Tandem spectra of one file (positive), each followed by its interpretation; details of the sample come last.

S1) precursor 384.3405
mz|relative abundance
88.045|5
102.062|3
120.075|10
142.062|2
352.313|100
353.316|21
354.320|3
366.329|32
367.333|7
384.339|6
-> Mass differences fit H2O to 366.329, CH4O to 352.313. No formula scored well. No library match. RT 300 s.

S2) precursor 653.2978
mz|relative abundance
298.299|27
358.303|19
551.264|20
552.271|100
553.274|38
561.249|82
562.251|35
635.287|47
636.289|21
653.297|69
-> Likely formula C37H40N4O7 ([M+H]+, ion C37H41N4O7+). RT 300 s.

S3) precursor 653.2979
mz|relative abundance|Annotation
551.264|18|C33H35N4O4+
552.272|77|
553.273|28|
561.249|100|C34H33N4O4+ (loss of C3H8O3)
562.251|40|
566.288|27|
589.242|14|
635.287|48|C37H39N4O6+ (loss of H2O)
636.288|23|
653.297|64|precursor
-> Likely formula C37H40N4O7 ([M+H]+, ion C37H41N4O7+). RT 301 s.

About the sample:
Species: Lyngbya sp.
MS platform: impact HD
Sample: extract: dichloromethane-methanol (2:1); material: cyanobacterial biomass; setting: Puerto Rico
Study: Moorena bouillonii extracts
Keywords: Cyanobacterium, Moorena bouillonii
